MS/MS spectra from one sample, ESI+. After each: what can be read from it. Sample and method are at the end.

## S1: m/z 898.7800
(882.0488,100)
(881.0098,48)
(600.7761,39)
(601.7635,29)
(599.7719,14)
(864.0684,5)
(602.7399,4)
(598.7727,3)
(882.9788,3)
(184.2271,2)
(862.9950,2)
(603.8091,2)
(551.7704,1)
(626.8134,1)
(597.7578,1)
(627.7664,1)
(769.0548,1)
Ion formula probably C57H104NO6+. A better scan would help confirm this. Some main peaks are unassigned, so the spectrum may be mixed. RT 69.6 min.

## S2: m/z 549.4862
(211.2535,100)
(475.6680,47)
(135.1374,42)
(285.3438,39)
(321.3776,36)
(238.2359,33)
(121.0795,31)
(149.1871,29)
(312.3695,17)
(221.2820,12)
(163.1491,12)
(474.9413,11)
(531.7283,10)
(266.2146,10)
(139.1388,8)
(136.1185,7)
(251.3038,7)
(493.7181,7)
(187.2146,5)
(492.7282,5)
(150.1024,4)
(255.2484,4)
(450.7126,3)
Ion formula C35H65O4+; adduct and structure open. A better scan would help confirm this. RT 69.9 min.

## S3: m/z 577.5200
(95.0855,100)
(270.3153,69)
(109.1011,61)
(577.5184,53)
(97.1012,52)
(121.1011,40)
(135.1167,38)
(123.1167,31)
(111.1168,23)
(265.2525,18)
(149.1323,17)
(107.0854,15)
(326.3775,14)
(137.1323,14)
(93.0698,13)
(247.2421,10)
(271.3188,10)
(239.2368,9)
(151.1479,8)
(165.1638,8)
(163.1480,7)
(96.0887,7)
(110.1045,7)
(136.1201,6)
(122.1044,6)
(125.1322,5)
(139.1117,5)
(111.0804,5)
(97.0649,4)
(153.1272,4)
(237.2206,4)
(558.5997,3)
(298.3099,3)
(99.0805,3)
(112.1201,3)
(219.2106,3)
Ion C37H69O4+, likely [M+H-H2O]+ of C37H70O5; structure open. Estimated probability 0.92. RT 69.3 min.
Annotated peaks: 577.5184: precursor; 265.2525: C18H33O+; 247.2421: C18H31+; 239.2368: C16H31O+; 237.2206: C16H29O+; 165.1638: C12H21+; 163.1480: C12H19+; 153.1272: C10H17O+; 151.1479: C11H19+; 149.1323: C11H17+; 139.1117: C9H15O+; 137.1323: C10H17+; 135.1167: C10H15+; 125.1322: C9H17+; 123.1167: C9H15+; 121.1011: C9H13+; 111.1168: C8H15+; 111.0804: C7H11O+; 109.1011: C8H13+; 107.0854: C8H11+; 97.1012: C7H13+; 97.0649: C6H9O+; 95.0855: C7H11+; 93.0698: C7H9+

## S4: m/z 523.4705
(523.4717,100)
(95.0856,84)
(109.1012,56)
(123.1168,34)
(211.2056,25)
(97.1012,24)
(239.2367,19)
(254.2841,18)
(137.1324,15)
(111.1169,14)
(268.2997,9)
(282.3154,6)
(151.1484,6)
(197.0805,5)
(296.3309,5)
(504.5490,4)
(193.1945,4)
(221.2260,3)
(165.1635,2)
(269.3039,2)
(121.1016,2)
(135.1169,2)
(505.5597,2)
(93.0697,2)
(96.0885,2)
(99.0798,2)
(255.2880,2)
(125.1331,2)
Ion formula probably C33H63O4+. RT 69.7 min.
Annotated peaks: 523.4717: precursor; 239.2367: C16H31O+; 211.2056: C14H27O+; 193.1945: C14H25+; 151.1484: C11H19+; 137.1324: C10H17+; 123.1168: C9H15+; 111.1169: C8H15+; 109.1012: C8H13+; 97.1012: C7H13+; 95.0856: C7H11+

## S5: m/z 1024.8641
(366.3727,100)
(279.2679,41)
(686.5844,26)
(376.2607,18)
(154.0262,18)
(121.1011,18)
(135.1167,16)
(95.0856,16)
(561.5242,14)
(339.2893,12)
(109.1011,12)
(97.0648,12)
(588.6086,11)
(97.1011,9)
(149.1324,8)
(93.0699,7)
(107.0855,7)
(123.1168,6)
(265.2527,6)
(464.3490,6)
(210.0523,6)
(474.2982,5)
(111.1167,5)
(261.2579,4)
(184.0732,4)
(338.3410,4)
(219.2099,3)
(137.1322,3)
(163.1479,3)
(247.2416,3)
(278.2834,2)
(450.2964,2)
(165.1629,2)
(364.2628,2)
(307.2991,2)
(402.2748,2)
Small ions: 149.1324 C11H17+, 135.1167 C10H15+, 123.1168 C9H15+, 121.1011 C9H13+, 109.1011 C8H13+, 107.0855 C8H11+, 97.1011 C7H13+, 97.0648 C6H9O+, 95.0856 C7H11+, 93.0699 C7H9+. No confident formula. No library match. RT 69.5 min.

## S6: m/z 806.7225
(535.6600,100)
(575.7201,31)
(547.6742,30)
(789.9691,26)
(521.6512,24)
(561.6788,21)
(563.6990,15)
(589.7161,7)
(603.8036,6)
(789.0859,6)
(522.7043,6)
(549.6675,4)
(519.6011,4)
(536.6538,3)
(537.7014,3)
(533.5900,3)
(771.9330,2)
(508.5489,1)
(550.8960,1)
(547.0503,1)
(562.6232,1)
Ion formula C50H96NO6+; adduct and structure open. A better scan would help confirm this. RT 69.3 min.

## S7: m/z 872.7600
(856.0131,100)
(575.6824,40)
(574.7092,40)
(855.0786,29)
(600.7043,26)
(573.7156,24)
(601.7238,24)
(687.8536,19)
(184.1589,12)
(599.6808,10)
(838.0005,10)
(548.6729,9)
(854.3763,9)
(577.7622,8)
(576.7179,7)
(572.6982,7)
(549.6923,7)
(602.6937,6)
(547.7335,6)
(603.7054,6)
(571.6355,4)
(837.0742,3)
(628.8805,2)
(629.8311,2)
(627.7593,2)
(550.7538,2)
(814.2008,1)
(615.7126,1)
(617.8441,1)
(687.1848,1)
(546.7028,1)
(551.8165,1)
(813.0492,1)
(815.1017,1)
Ion formula probably C51H104N2O6P+. What was isolated is the M+1 isotope of that ion. RT 69.4 min.

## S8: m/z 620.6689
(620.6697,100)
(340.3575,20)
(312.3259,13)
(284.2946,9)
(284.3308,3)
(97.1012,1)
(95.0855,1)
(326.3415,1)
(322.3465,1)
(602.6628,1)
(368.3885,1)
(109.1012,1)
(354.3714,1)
Ion formula probably C42H86NO+. Estimated probability 0.67. RT 69.6 min.
Candidates for C42H85NO [M+H]+, with the chance of each: N-icosyldocosanamide, CCCCCCCCCCCCCCCCCCCCCC(=O)NCCCCCCCCCCCCCCCCCCCC: 0.30; N-docosylicosanamide, CCCCCCCCCCCCCCCCCCCCCCNC(=O)CCCCCCCCCCCCCCCCCCC: 0.12; N-tetracosyloctadecanamide, CCCCCCCCCCCCCCCCCCCCCCCCNC(=O)CCCCCCCCCCCCCCCCC: 0.06; none of these: 0.52
Annotated peaks: 620.6697: precursor; 340.3575: C22H46NO+; 326.3415: C21H44NO+; 312.3259: C20H42NO+; 284.3308: C19H42N+; 284.2946: C18H38NO+; 97.1012: C7H13+; 95.0855: C7H11+

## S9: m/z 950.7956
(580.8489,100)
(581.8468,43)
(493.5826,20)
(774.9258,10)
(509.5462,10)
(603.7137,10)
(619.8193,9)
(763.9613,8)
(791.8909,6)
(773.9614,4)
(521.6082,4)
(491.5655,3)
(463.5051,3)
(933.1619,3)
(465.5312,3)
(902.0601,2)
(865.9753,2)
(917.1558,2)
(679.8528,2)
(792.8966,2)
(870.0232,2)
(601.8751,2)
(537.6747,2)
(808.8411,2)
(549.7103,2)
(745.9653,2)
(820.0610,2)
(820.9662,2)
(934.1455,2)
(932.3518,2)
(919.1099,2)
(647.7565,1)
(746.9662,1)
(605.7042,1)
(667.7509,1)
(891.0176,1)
Ion formula probably C57H108NO9+. A better scan would help confirm this. Some main peaks are unassigned, so the spectrum may be mixed. RT 69.6 min.

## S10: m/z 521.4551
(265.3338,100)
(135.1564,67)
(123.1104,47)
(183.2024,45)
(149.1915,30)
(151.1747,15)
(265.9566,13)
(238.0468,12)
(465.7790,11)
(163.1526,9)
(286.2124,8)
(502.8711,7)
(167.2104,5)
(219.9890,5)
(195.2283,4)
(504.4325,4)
Ion formula C33H61O4+; adduct and structure open. A better scan would help confirm this. RT 69.9 min.

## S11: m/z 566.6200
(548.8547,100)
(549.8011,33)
Likely inorganic or metal-containing ion. A better scan would help confirm this. Estimated probability 0.73. RT 69.4 min.

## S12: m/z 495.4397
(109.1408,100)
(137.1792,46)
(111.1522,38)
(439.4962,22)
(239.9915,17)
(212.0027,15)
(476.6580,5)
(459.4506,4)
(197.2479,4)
Ion formula C31H59O4+; adduct and structure open. A better scan would help confirm this. RT 69.8 min.

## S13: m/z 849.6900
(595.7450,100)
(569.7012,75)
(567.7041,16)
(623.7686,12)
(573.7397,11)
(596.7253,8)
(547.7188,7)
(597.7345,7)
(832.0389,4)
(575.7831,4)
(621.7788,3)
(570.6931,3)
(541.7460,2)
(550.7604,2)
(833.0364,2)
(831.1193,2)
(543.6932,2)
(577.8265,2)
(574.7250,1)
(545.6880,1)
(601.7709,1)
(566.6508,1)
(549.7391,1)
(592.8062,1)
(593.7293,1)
Ion formula probably C53H94NaO6+. A better scan would help confirm this. RT 69.3 min.

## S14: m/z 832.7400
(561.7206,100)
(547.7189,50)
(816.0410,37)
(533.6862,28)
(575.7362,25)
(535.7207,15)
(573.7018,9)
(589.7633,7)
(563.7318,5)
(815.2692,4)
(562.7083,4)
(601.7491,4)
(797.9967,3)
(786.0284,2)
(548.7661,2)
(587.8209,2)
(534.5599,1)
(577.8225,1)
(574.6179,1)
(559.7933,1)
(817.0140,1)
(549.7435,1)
Ion formula C52H98NO6+; adduct and structure open. A better scan would help confirm this. Some main peaks are unassigned, so the spectrum may be mixed. RT 69.5 min.

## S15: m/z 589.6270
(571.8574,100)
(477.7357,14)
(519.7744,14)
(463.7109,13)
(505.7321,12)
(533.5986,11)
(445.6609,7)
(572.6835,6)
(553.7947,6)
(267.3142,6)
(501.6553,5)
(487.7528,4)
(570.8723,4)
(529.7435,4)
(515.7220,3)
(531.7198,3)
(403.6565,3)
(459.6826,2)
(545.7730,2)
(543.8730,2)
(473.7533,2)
Likely inorganic or metal-containing ion. Estimated probability 0.65. RT 69.3 min.

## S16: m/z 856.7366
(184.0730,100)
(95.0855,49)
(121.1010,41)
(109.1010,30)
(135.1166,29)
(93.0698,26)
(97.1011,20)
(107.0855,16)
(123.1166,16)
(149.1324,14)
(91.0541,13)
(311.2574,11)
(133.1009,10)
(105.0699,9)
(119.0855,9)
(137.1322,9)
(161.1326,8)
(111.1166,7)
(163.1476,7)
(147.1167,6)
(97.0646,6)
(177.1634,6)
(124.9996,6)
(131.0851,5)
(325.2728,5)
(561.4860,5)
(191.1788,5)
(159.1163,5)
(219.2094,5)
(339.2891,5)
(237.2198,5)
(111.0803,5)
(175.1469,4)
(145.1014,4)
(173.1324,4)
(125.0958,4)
Small ions: 163.1476 C12H19+, 161.1326 C12H17+, 149.1324 C11H17+, 147.1167 C11H15+, 137.1322 C10H17+, 135.1166 C10H15+, 133.1009 C10H13+, 131.0851 C10H11+, 123.1166 C9H15+, 121.1010 C9H13+, 119.0855 C9H11+, 111.1166 C8H15+, 109.1010 C8H13+, 107.0855 C8H11+, 105.0699 C8H9+, 97.1011 C7H13+, 95.0855 C7H11+, 93.0698 C7H9+, 91.0541 C7H7+. No confident formula. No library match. RT 69.3 min.

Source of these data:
Source: Homo sapiens
Acquired on: LTQ Orbitrap Velos
Run details: time: 48 h; material: primary human airway epithelial cells; treatment: icMERS-CoV infection; method: lipidomics LC-MS/MS positive mode, HSS T3 column, LTQ Orbitrap Velos
Title: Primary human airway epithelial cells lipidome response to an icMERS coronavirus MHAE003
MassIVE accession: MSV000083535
